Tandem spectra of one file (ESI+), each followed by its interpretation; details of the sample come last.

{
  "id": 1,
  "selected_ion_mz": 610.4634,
  "peaks": [[165.0911, 28, "C10H13O2+"], [180.0862, 1], [355.0682, 2], [431.3871, 100, "C29H51O2+"], [593.4390, 9, "C35H61O7+ (loss of NH3)"], [610.4673, 35, "precursor"]]
}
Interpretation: Ion formula probably C35H64NO7+. tR 5.0 min.
Chance of each structure for C35H60O7 [M+NH4]+: 35% Cc1c(C)c2c(c(C)c1OC1OC(CO)C(O)C(O)C1O)CCC(C)(CCCC(C)CCCC(C)CCCC(C)C)O2; 65% something else

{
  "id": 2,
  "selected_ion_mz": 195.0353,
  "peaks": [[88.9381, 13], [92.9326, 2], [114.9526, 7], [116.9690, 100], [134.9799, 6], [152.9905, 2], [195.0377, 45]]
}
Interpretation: Likely inorganic or metal-containing ion. tR 5.1 min.

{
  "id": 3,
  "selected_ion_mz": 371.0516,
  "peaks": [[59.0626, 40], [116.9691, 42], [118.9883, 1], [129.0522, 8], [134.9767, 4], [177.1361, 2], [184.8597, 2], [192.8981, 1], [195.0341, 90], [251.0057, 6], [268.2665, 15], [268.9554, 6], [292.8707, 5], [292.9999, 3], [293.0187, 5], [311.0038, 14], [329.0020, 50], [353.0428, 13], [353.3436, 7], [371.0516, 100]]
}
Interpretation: Likely metal adduct ion. This scan alone may not settle the call. tR 5.1 min.

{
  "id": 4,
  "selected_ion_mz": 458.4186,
  "peaks": [[98.0969, 1, "C6H12N+"], [156.1384, 3, "C9H18NO+"], [174.1487, 11, "C9H20NO2+"], [325.3105, 15, "C21H41O2+"], [440.4048, 1], [458.4193, 100, "precursor"]]
}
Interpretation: C27H56NO4+; most likely C27H55NO4 as [M+H]+. No structure assigned. Likely class: Fatty Acyls. This scan alone may not settle the call. tR 5.1 min.

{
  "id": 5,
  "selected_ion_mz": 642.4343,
  "peaks": [[105.0702, 14, "C8H9+"], [121.0648, 1], [129.0543, 2], [341.3024, 2], [385.2987, 7], [505.3546, 8, "C30H49O6+"], [513.1920, 4], [519.3193, 1], [607.4014, 2], [607.5040, 2], [607.5571, 3], [607.5801, 2], [625.3144, 5], [625.4078, 100, "C38H57O7+ (loss of NH3)"], [631.9155, 2], [642.4349, 54, "precursor"]]
}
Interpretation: Ion formula probably C38H60NO7+. tR 5.1 min.
Chance of each structure for C38H56O7 [M+NH4]+: 10% CCCCCCCCCCCCCCCC(=O)OCC(O)C1OC(c2ccc(C)cc2)OC2COC(c3ccc(C)cc3)OC21 (in silico); 90% something else

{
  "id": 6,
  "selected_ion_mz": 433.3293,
  "peaks": [[57.0730, 8], [59.0621, 1], [69.0700, 1], [71.0869, 22, "C5H11+"], [85.1021, 16, "C6H13+"], [89.0678, 1], [99.1190, 2], [116.9662, 2], [119.0844, 2, "C9H11+"], [127.1488, 11, "C9H19+"], [133.0886, 1], [141.1638, 9, "C10H21+"], [149.0240, 49, "C8H5O3+"], [167.0362, 7], [195.0378, 8], [232.9839, 1], [237.0900, 2], [239.0002, 14], [239.0826, 1], [275.1629, 9, "C17H23O3+"], [289.1826, 10, "C18H25O3+"], [293.1651, 3], [293.1830, 2], [307.1866, 5], [354.8761, 2], [372.9620, 2], [398.3055, 1], [414.9549, 2], [415.0009, 2], [415.3029, 1], [415.3575, 1], [416.2194, 1], [416.2425, 2], [416.2678, 2], [433.3298, 100, "precursor"]]
}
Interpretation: C27H45O4+; most likely C27H44O4 as [M+H]+. No structure assigned. Likely class: Benzene and substituted derivatives. tR 5.2 min.
Chance of each structure for C27H44O4 [M+H]+: 30% 2-O-decyl 1-O-nonyl benzene-1,2-dicarboxylate, CCCCCCCCCCOC(=O)c1ccccc1C(=O)OCCCCCCCCC; 3% CC(C)CCCCCCCOC(=O)c1ccccc1C(=O)OCCCCCCC(C)C; 3% CC(CCCOC(=O)c1ccccc1C(=O)OCCC(C)CC(C)(C)C)CC(C)(C)C (in silico); 64% something else

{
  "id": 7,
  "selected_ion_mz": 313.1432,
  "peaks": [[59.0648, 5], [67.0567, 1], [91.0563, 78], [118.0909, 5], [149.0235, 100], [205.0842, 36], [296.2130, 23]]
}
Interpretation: Composition C19H21O4+; not identified further. This scan alone may not settle the call. tR 5.2 min.

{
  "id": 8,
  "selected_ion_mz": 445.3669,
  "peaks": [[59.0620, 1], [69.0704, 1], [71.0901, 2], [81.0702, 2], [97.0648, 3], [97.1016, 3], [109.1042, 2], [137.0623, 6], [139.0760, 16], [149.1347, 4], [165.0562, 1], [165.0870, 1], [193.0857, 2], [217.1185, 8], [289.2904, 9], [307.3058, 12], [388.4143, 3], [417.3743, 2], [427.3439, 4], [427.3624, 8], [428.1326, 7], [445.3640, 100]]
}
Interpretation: Composition C29H49O3+; not identified further. This scan alone may not settle the call. tR 5.2 min.

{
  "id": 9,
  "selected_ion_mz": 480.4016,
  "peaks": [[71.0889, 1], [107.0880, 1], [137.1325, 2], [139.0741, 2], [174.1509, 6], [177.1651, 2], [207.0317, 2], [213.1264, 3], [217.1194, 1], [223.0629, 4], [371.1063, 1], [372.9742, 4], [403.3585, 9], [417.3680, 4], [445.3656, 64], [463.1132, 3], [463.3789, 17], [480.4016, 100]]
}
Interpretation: Formula candidates: C29H54NO4+, score 0.48. Mass differences fit H2O + NH3 to 445.3656. tR 5.2 min.

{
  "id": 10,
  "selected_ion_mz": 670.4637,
  "peaks": [[71.0870, 1], [81.0681, 1], [119.0857, 20, "C9H11+"], [123.1190, 1], [127.1610, 1], [129.0526, 1], [135.0815, 4], [151.1528, 1], [239.2355, 18, "C16H31O+"], [239.2629, 1], [367.2949, 8], [385.2924, 60, "C22H41O5+"], [501.3579, 39, "C31H49O5+"], [501.4011, 2], [515.3313, 2], [519.3668, 91, "C31H51O6+"], [617.5173, 2], [653.4414, 100, "C40H61O7+ (loss of NH3)"], [670.4627, 79, "precursor"]]
}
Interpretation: Ion formula probably C40H64NO7+. tR 5.2 min.

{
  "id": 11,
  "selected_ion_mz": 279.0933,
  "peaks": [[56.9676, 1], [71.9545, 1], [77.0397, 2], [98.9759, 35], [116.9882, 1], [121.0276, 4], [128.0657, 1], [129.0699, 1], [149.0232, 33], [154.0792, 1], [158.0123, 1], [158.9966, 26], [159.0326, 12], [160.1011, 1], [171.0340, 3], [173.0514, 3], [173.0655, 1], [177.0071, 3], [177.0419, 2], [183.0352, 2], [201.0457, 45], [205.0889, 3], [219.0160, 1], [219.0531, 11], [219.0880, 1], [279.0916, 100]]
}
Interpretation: [M+H]+ of C18H15OP: Triphenylphosphine oxide, O=P(c1ccccc1)(c1ccccc1)c1ccccc1, or an isomer much like it. tR 5.2 min.

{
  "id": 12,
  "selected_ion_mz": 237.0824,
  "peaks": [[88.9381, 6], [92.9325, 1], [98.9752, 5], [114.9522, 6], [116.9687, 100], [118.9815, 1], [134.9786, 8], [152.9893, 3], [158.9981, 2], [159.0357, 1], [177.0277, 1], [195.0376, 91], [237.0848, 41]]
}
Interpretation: Likely calcium adduct ion: CaC8H21O3S+. tR 5.3 min.

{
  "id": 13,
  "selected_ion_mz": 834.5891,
  "peaks": [[184.0737, 9], [224.2400, 2], [236.2355, 16], [236.2598, 1], [254.2447, 1], [264.2705, 8, "C18H34N+"], [462.4875, 2], [474.4687, 15, "C32H60NO+"], [490.8958, 2], [492.4785, 66, "C32H62NO2+"], [510.4798, 14], [510.5166, 3], [640.4719, 3], [649.5061, 5], [649.5403, 3], [654.5171, 4, "C34H72NO10+"], [654.5455, 3], [697.5276, 5, "C40H73O9+"], [772.4816, 2], [774.5079, 31], [776.4778, 1], [776.5052, 4], [776.5256, 1], [798.4830, 2], [816.5854, 88, "C44H82NO12+ (loss of H2O)"], [834.5878, 100, "precursor"]]
}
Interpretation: A weak lead: Hex2Cer 32:1;O2, C44H83NO13, [M+H]+. tR 5.3 min.

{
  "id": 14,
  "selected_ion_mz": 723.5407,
  "peaks": [[146.9819, 1], [500.4827, 1], [540.4740, 24], [664.4652, 34, "C36H68NNaO6P+ (loss of C3H9N)"], [721.2162, 1], [723.5380, 100, "precursor"]]
}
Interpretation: A weak lead: SM 34:2;O2, C39H77N2O6P, [M+Na]+. tR 5.4 min.

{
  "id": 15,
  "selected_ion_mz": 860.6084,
  "peaks": [[184.0746, 3], [262.2532, 22, "C18H32N+"], [264.2665, 1], [280.2639, 4, "C18H34NO+"], [488.4867, 2], [500.4813, 13, "C34H62NO+"], [502.5202, 1], [518.4915, 89, "C34H64NO2+"], [536.5018, 14, "C34H66NO3+"], [680.5405, 4], [680.5778, 2], [698.5520, 2], [701.5840, 1], [723.5335, 2], [724.5609, 2], [763.5096, 2], [775.4855, 2], [784.5920, 1], [798.4587, 3], [800.4853, 1], [800.5246, 10], [802.5042, 2], [802.5413, 8], [802.6071, 2], [829.4830, 1], [829.5148, 1], [842.5972, 97, "C46H84NO12+ (loss of H2O)"], [860.6066, 100, "precursor"]]
}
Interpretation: A weak lead: Hex2Cer 34:2;O2, C46H85NO13, [M+H]+. tR 5.4 min.

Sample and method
Sample origin: Homo sapiens
Sample: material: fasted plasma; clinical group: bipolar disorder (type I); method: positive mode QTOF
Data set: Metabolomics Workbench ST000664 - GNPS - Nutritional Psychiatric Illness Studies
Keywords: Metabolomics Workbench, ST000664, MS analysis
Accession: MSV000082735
